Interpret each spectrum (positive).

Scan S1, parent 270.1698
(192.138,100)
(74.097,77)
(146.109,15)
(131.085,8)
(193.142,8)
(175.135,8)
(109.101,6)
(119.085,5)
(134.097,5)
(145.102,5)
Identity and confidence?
Tentative composition C14H24NO4+. Elutes at 2.2 min.
Assigned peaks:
m/z 74.097 C4H12N+
m/z 109.101 C8H13+
m/z 119.085 C9H11+
m/z 131.085 C10H11+
m/z 134.097 C9H12N+
m/z 145.102 C11H13+
m/z 146.109 C11H14+•
m/z 192.138 C12H18NO+ loss of C2H6O3

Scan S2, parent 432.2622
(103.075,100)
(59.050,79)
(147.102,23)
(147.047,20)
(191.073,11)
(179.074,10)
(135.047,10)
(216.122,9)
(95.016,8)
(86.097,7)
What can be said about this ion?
Low-mass fragments fit 147.102 C7H15O3+, 103.075 C5H11O2+, 86.097 C5H12N+, 59.050 C3H7O+. Elutes at 2.2 min.

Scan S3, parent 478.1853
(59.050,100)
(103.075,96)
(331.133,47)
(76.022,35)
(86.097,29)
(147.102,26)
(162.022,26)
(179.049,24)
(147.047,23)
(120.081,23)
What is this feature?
Low-mass fragments fit 147.102 C7H15O3+, 120.081 C8H10N+, 103.075 C5H11O2+, 86.097 C5H12N+, 59.050 C3H7O+. Ranked ion formulas (unconfirmed): C19H32N3O9S+ 0.38. Elutes at 2.3 min.

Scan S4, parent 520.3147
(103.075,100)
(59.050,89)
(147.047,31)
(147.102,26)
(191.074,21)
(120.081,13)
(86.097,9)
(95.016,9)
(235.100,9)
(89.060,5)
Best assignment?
Low-mass fragments fit 147.102 C7H15O3+, 120.081 C8H10N+, 103.075 C5H11O2+, 86.097 C5H12N+, 59.050 C3H7O+. Elutes at 2.3 min.

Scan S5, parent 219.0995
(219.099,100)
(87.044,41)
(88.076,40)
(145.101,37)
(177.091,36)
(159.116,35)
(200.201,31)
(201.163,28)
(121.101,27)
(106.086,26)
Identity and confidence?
Low-mass fragments fit 159.116 C12H15+, 145.101 C11H13+, 121.101 C9H13+, 88.076 C4H10NO+, 87.044 C4H7O2+. Elutes at 2.4 min.

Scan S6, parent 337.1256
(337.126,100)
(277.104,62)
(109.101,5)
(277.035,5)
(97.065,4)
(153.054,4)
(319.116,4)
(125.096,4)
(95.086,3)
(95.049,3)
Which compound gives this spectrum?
Tentative composition C15H22NaO7+. Elutes at 2.4 min.
Assigned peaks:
m/z 95.049 C6H7O+
m/z 95.086 C7H11+
m/z 97.065 C6H9O+
m/z 109.101 C8H13+
m/z 125.096 C8H13O+
m/z 153.054 C8H9O3+
m/z 277.104 C13H18NaO5+ loss of C2H4O2
m/z 319.116 C15H20NaO6+ loss of H2O
m/z 337.126 precursor

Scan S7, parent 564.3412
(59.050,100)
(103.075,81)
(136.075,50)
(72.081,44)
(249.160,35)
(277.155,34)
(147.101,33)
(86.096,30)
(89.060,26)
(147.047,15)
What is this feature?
Low-mass fragments fit 103.075 C5H11O2+, 89.060 C4H9O2+, 86.096 C5H12N+, 72.081 C4H10N+, 59.050 C3H7O+. Elutes at 2.4 min.

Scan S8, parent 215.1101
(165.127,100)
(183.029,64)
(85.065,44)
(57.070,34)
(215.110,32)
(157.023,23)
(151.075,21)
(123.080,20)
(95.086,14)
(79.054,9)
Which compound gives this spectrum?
Low-mass fragments fit 165.127 C11H17O+, 123.080 C8H11O+, 95.086 C7H11+, 85.065 C5H9O+, 79.054 C6H7+, 57.070 C4H9+. Elutes at 2.5 min.

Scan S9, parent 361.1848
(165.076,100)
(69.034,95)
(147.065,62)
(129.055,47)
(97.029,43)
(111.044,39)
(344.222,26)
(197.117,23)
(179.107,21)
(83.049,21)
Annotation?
Tentative composition C17H29O8+. Elutes at 2.5 min.
Assigned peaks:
m/z 69.034 C4H5O+
m/z 83.049 C5H7O+
m/z 97.029 C5H5O2+
m/z 111.044 C6H7O2+
m/z 129.055 C6H9O3+
m/z 147.065 C6H11O4+
m/z 165.076 C6H13O5+
m/z 179.107 C11H15O2+
m/z 197.117 C11H17O3+

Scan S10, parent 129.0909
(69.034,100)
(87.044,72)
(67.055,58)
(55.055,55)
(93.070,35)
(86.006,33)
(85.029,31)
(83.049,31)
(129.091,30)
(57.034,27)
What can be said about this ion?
Likely formula C7H12O2 ([M+H]+, ion C7H13O2+). Elutes at 2.5 min.
Assigned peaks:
m/z 55.055 C4H7+ loss of C3H6O2
m/z 57.034 C3H5O+ loss of C4H8O
m/z 67.055 C5H7+ loss of C2H6O2
m/z 69.034 C4H5O+ loss of C3H8O
m/z 83.049 C5H7O+ loss of C2H6O
m/z 85.029 C4H5O2+ loss of C3H8
m/z 87.044 C4H7O2+ loss of C3H6
m/z 93.070 C7H9+ loss of 2 H2O
m/z 129.091 precursor

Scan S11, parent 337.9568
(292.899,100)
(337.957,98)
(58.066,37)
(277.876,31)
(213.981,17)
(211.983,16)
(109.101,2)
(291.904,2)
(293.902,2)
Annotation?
Reads as inorganic or metal-containing ion. Elutes at 2.5 min.

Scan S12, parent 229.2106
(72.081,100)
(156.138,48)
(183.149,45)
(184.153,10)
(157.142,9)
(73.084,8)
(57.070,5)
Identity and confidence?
Ion formula C12H26N3O+; adduct and structure open. The selected precursor is its M+1 isotope peak. Elutes at 2.5 min.

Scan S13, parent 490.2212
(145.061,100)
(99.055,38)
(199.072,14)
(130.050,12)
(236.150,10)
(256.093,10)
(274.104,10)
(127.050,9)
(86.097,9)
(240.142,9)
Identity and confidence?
Tentative composition C21H36N3O8S+. Another ion of the same compound would help confirm this. Elutes at 2.5 min.
Assigned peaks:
m/z 86.097 C5H12N+
m/z 99.055 C4H7N2O+
m/z 127.050 C5H7N2O2+
m/z 130.050 C5H8NO3+
m/z 145.061 C5H9N2O3+
m/z 199.072 C8H11N2O4+
m/z 236.150 C10H22NO5+
m/z 240.142 C13H22NOS+
m/z 256.093 C10H14N3O5+
m/z 274.104 C10H16N3O6+

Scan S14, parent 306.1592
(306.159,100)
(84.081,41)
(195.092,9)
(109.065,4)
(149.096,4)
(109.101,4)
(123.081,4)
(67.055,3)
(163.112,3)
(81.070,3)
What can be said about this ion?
Low-mass fragments fit 149.096 C10H13O+, 123.081 C8H11O+, 109.101 C8H13+, 84.081 C5H10N+, 81.070 C6H9+, 67.055 C5H7+. Elutes at 2.6 min.

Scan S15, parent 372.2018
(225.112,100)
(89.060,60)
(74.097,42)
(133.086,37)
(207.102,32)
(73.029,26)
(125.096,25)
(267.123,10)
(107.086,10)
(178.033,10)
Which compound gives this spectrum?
Tentative composition C18H30NO7+. Elutes at 2.6 min.
Assigned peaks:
m/z 73.029 C3H5O2+
m/z 74.097 C4H12N+
m/z 89.060 C4H9O2+
m/z 107.086 C8H11+
m/z 125.096 C8H13O+
m/z 133.086 C6H13O3+
m/z 207.102 C12H15O3+
m/z 225.112 C12H17O4+
m/z 267.123 C14H19O5+

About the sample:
Source given for the study: environmental samples
Instrument: Q Exactive
Preparation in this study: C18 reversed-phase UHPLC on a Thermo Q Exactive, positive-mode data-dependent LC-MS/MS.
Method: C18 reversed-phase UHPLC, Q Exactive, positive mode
Title: EMP 500 Metabolomics
Keywords: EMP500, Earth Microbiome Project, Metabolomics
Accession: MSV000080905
